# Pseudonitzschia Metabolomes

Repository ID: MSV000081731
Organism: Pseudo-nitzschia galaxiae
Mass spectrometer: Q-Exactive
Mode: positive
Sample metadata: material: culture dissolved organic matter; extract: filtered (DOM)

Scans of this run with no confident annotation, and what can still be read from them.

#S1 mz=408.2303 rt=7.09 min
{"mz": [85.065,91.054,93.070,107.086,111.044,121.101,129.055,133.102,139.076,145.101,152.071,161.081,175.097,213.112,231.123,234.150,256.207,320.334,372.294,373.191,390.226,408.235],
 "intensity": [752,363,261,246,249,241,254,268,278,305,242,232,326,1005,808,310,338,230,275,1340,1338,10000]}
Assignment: Small ions: 152.071 C8H10NO2+, 145.101 C11H13+, 139.076 C8H11O2+, 133.102 C10H13+, 129.055 C6H9O3+, 121.101 C9H13+, 111.044 C6H7O2+, 107.086 C8H11+, 93.070 C7H9+, 91.054 C7H7+, 85.065 C5H9O+. Possible markers: 91.054 (benzyl or tropylium).

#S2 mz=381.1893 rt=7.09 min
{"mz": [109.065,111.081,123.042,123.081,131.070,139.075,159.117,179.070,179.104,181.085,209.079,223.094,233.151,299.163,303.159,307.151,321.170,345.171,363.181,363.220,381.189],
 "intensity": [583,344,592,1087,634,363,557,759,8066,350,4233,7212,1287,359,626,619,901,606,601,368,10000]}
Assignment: Formula candidates: C18H30NaO7+ (87% of fragment height). Small ions: 159.117 C12H15+, 131.070 C6H11O3+, 123.081 C8H11O+, 109.065 C7H9O+.

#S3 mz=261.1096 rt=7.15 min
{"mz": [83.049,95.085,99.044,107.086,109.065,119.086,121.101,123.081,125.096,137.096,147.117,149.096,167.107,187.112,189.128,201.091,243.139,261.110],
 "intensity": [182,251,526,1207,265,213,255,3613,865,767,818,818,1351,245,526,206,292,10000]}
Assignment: Likely formula C13H18O4 ([M+Na]+, ion C13H18NaO4+).
Peak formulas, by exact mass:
83.049 C5H7O+
95.085 C7H11+
99.044 C5H7O2+
107.086 C8H11+
109.065 C7H9O+
119.086 C9H11+
121.101 C9H13+
123.081 C8H11O+
125.096 C8H13O+
137.096 C9H13O+
147.117 C11H15+
149.096 C10H13O+
167.107 C10H15O2+ loss of C3H3NaO2
187.112 C13H15O+ loss of H3NaO3
201.091 C13H13O2+ loss of H5NaO2
261.110 C13H18NaO4+ precursor

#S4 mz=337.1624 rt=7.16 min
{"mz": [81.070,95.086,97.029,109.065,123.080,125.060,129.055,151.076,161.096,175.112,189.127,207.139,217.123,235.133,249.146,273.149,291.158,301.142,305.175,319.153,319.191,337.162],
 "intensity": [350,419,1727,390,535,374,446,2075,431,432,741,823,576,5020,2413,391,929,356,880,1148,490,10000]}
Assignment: Likely formula C16H26O6 ([M+Na]+, ion C16H26NaO6+).
Peak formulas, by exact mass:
81.070 C6H9+
95.086 C7H11+
97.029 C5H5O2+
109.065 C7H9O+
123.080 C8H11O+
125.060 C7H9O2+
129.055 C6H9O3+
151.076 C9H11O2+
161.096 C11H13O+
175.112 C12H15O+
189.127 C13H17O+
207.139 C13H19O2+
217.123 C14H17O2+
235.133 C14H19O3+
249.146 C13H22NaO3+ loss of C3H4O3
291.158 C15H24NaO4+ loss of CH2O2
319.153 C16H24NaO5+ loss of H2O
337.162 C16H26NaO6+ precursor

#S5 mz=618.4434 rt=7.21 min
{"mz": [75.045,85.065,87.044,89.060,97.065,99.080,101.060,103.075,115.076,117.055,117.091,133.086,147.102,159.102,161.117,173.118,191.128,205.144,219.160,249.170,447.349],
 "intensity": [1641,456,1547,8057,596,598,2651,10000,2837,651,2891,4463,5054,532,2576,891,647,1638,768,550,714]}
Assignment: Likely formula C29H60O12 ([M+NH4]+, ion C29H64NO12+).
Peak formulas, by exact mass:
75.045 C3H7O2+
85.065 C5H9O+
87.044 C4H7O2+
89.060 C4H9O2+
97.065 C6H9O+
99.080 C6H11O+
101.060 C5H9O2+
103.075 C5H11O2+
115.076 C6H11O2+
117.055 C5H9O3+
117.091 C6H13O2+
133.086 C6H13O3+
147.102 C7H15O3+
159.102 C8H15O3+
161.117 C8H17O3+
173.118 C9H17O3+
191.128 C9H19O4+
205.144 C10H21O4+
219.160 C11H23O4+
249.170 C12H25O5+

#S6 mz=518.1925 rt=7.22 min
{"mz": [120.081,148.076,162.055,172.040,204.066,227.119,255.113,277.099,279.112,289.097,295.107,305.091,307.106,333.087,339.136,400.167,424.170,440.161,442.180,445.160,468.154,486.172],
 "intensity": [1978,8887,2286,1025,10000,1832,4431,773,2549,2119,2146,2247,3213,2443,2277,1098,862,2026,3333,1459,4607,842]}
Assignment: Likely calcium adduct ion: CaC18H39N2O10Cl+.

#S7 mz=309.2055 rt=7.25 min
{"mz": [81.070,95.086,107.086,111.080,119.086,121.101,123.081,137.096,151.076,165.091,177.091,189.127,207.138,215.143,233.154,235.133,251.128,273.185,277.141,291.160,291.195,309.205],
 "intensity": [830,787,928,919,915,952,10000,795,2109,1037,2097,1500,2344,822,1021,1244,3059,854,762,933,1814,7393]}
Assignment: Composition C18H29O4+; not identified further. A better scan would help confirm this.
Peak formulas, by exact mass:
81.070 C6H9+
95.086 C7H11+
107.086 C8H11+
111.080 C7H11O+
119.086 C9H11+
121.101 C9H13+
123.081 C8H11O+
137.096 C9H13O+
151.076 C9H11O2+
165.091 C10H13O2+
177.091 C11H13O2+
189.127 C13H17O+
207.138 C13H19O2+
215.143 C15H19O+ loss of C3H10O3
233.154 C15H21O2+ loss of C3H8O2
235.133 C14H19O3+ loss of C4H10O
251.128 C14H19O4+ loss of C4H10
273.185 C18H25O2+ loss of 2 H2O
291.195 C18H27O3+ loss of H2O
309.205 C18H29O4+ precursor

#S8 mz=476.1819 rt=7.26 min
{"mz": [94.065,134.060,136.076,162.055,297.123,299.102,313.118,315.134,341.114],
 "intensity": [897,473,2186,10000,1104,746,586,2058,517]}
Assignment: Best ion formula, uncertain: C26H26N3O6+.
Peak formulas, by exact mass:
94.065 C6H8N+
134.060 C8H8NO+
136.076 C8H10NO+
162.055 C9H8NO2+
297.123 C17H17N2O3+
299.102 C16H15N2O4+
313.118 C17H17N2O4+
315.134 C17H19N2O4+
341.114 C18H17N2O5+

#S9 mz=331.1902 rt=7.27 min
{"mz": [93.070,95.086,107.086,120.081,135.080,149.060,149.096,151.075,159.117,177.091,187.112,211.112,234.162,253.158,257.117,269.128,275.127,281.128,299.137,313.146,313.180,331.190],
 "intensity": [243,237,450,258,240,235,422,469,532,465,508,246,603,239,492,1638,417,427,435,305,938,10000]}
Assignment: Neutral losses: H2O to 313.180, C4H8 to 275.127. Small ions: 159.117 C12H15+, 149.096 C10H13O+, 120.081 C8H10N+, 107.086 C8H11+, 95.086 C7H11+, 93.070 C7H9+. Possible markers: 120.081 (phenylalanine immonium).

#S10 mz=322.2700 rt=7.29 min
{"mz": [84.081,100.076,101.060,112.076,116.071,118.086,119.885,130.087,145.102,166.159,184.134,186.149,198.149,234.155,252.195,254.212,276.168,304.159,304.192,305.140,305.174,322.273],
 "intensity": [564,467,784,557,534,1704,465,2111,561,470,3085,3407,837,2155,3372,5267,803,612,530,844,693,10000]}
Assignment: Small ions: 130.087 C6H12NO2+, 118.086 C5H12NO2+, 116.071 C5H10NO2+, 112.076 C6H10NO+, 101.060 C5H9O2+, 100.076 C5H10NO+, 84.081 C5H10N+.

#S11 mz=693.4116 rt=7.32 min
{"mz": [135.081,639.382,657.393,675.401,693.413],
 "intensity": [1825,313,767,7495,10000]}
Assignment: Best ion formula, uncertain: C40H57N2O8+.
Chance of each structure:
CNCCNCC1=CC2CC3(O)C4(CCCC15OC(=O)C=C5C24)CCC1C2(C=O)CCC(O)C4CC5C=CCC(C)C5CC(C(O)C13O)C42O as [M+H]+ (0.16)
COCCCOC1CCC2(C)C(C1)C(=O)C=C1C3(O)CCC4C(C)(O)C(O)C5OC6C(O)NC(CC6C5C)C(=O)N5CC5CC#CC12CCC43C as [M+H-H2O]+ (0.04)
not listed (0.80)
Peak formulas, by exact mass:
135.081 C9H11O+
639.382 C40H51N2O5+ loss of 3 H2O
657.393 C40H53N2O6+ loss of 2 H2O
675.401 C40H55N2O7+ loss of H2O
693.413 C40H57N2O8+ precursor

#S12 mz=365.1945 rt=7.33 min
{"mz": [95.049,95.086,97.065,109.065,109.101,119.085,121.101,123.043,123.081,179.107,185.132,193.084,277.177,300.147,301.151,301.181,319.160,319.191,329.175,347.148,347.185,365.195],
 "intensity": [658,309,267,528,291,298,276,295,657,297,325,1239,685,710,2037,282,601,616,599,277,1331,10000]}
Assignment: Best ion formula, uncertain: C20H29O6+.
Peak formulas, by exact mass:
95.049 C6H7O+
95.086 C7H11+
97.065 C6H9O+
109.065 C7H9O+
109.101 C8H13+
119.085 C9H11+
121.101 C9H13+
123.081 C8H11O+
179.107 C11H15O2+
185.132 C14H17+
301.181 C19H25O3+ loss of CH2O2 + H2O
319.191 C19H27O4+ loss of CH2O2
329.175 C20H25O4+ loss of 2 H2O
347.185 C20H27O5+ loss of H2O
365.195 C20H29O6+ precursor

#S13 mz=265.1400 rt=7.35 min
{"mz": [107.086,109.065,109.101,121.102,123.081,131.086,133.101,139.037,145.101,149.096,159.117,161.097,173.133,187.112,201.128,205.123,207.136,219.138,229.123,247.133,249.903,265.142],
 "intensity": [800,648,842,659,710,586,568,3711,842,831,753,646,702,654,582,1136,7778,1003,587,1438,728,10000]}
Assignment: Best ion formula, uncertain: C13H22NaO4+. A better scan would help confirm this.
Peak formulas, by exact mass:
107.086 C8H11+
109.065 C7H9O+
109.101 C8H13+
121.102 C9H13+
123.081 C8H11O+
131.086 C10H11+
133.101 C10H13+
139.037 C5H8NaO3+
145.101 C11H13+
149.096 C10H13O+
159.117 C12H15+
161.097 C11H13O+
173.133 C13H17+ loss of H5NaO4
187.112 C13H15O+ loss of H7NaO3
205.123 C13H17O2+ loss of H5NaO2
207.136 C11H20NaO2+ loss of C2H2O2
265.142 C13H22NaO4+ precursor

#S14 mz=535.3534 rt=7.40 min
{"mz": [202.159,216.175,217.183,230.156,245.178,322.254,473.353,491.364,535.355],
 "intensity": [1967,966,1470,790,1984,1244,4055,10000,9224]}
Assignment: Best ion formula, uncertain: C33H47N2O4+.
Peak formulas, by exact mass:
202.159 C14H20N+
216.175 C15H22N+
217.183 C15H23N+•
245.178 C16H23NO+•
322.254 C23H32N+
473.353 C32H45N2O+ loss of CH2O3
491.364 C32H47N2O2+ loss of CO2
535.355 C33H47N2O4+ precursor

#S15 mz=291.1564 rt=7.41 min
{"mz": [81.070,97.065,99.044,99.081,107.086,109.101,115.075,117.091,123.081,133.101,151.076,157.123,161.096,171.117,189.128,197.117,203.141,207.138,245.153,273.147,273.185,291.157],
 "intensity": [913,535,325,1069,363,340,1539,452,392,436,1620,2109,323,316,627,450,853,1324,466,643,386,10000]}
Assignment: Likely formula C15H24O4 ([M+Na]+, ion C15H24NaO4+).
Peak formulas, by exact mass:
81.070 C6H9+
97.065 C6H9O+
99.044 C5H7O2+
99.081 C6H11O+
107.086 C8H11+
109.101 C8H13+
115.075 C6H11O2+
117.091 C6H13O2+
123.081 C8H11O+
133.101 C10H13+
151.076 C9H11O2+
157.123 C9H17O2+
161.096 C11H13O+
171.117 C13H15+
189.128 C13H17O+
197.117 C11H17O3+ loss of C4H7NaO
203.141 C12H20NaO+ loss of C3H4O3
207.138 C13H19O2+ loss of C2H5NaO2
273.147 C15H22NaO3+ loss of H2O
291.157 C15H24NaO4+ precursor

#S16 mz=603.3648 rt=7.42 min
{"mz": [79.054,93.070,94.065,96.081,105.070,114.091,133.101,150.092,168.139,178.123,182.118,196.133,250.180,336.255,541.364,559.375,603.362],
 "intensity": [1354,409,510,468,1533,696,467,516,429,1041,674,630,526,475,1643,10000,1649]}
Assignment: Best ion formula, uncertain: C33H51N2O8+. Another ion of the same compound would help confirm this.
Peak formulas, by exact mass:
79.054 C6H7+
93.070 C7H9+
94.065 C6H8N+
96.081 C6H10N+
105.070 C8H9+
114.091 C6H12NO+
133.101 C10H13+
150.092 C9H12NO+
168.139 C10H18NO+
178.123 C11H16NO+
182.118 C10H16NO2+
196.133 C11H18NO2+
250.180 C15H24NO2+
336.255 C20H34NO3+
541.364 C32H49N2O5+ loss of CH2O3
559.375 C32H51N2O6+ loss of CO2
603.362 C33H51N2O8+ precursor

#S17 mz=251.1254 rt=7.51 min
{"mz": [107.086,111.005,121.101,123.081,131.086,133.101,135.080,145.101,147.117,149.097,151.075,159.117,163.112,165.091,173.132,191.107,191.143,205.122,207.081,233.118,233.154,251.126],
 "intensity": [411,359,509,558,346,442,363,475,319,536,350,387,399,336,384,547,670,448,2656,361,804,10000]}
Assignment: Composition C12H20NaO4+; not identified further. Another ion of the same compound would help confirm this.
Peak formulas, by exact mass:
107.086 C8H11+
111.005 C3H4NaO3+
121.101 C9H13+
123.081 C8H11O+
131.086 C10H11+
133.101 C10H13+
135.080 C9H11O+
145.101 C11H13+
147.117 C11H15+
149.097 C10H13O+
151.075 C9H11O2+
159.117 C12H15+ loss of H5NaO4
163.112 C11H15O+ loss of CH5NaO3
165.091 C10H13O2+ loss of C2H7NaO2
191.107 C12H15O2+ loss of H5NaO2
251.126 C12H20NaO4+ precursor

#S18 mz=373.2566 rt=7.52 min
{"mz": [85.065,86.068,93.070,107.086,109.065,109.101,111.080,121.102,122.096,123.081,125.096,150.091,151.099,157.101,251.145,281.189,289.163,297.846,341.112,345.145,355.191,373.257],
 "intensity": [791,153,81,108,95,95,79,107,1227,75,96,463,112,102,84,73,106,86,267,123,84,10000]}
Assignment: Best ion formula, uncertain: C18H38NaO6+. Another ion of the same compound would help confirm this.

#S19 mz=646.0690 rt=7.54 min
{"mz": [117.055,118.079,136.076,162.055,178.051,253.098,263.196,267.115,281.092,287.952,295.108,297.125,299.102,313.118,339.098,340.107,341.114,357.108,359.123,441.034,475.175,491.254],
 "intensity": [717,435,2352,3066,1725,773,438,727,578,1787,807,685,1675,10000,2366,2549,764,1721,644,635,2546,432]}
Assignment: Small ions: 136.076 C8H10NO+, 117.055 C5H9O3+. Possible markers: 136.076 (tyrosine immonium).

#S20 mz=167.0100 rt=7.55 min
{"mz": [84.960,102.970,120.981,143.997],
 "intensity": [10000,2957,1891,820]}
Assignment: Likely calcium adduct ion: CaC3H8N2O2Na+.

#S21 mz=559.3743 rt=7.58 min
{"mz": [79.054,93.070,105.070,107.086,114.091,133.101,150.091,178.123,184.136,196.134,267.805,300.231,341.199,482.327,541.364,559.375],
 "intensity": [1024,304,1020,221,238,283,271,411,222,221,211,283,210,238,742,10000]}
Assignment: Tentatively CC1(C)CC(C(CC(=O)O)NC(=O)CON=C2C=C3CCC4C(CCC5(C)C4CCC5(C)O)C3(C)CC2)CCO1 (C32H50N2O6, [M+H]+).
Chance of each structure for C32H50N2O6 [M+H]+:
CC1(C)CC(C(CC(=O)O)NC(=O)CON=C2C=C3CCC4C(CCC5(C)C4CCC5(C)O)C3(C)CC2)CCO1 (0.61)
CC(C=CC1OC(CC(=O)CC2CC(N)C2)CC2(CO2)C1O)=CCC1OC(C)C(NC(=O)C=CC(C)C)CC1C (0.04)
not listed (0.35)
Peak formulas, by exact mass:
79.054 C6H7+
93.070 C7H9+
105.070 C8H9+
107.086 C8H11+
114.091 C6H12NO+
133.101 C10H13+
150.091 C9H12NO+
178.123 C11H16NO+
196.134 C11H18NO2+
300.231 C20H30NO+
341.199 C21H27NO3+•
482.327 C30H44NO4+ loss of C2H7NO2
541.364 C32H49N2O5+ loss of H2O
559.375 C32H51N2O6+ precursor

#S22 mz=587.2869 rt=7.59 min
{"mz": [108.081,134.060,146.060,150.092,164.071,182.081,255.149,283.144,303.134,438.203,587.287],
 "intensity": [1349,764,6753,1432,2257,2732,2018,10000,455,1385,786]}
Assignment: Likely formula C33H38N4O6 ([M+H]+, ion C33H39N4O6+).
Chance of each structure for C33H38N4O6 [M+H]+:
C=CC1=C(C)C(Cc2[nH]c(C3CC(=O)c4c3[nH]c(Cc3[nH]c(C=O)c(C)c3CCO)c4C)c(CCC(=O)O)c2C)NC1=O (0.12)
not listed (0.88)
Peak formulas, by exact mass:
108.081 C7H10N+
134.060 C8H8NO+
146.060 C9H8NO+
150.092 C9H12NO+
164.071 C9H10NO2+
182.081 C9H12NO3+
255.149 C16H19N2O+
283.144 C17H19N2O2+
303.134 C16H19N2O4+
438.203 C24H28N3O5+
587.287 C33H39N4O6+ precursor
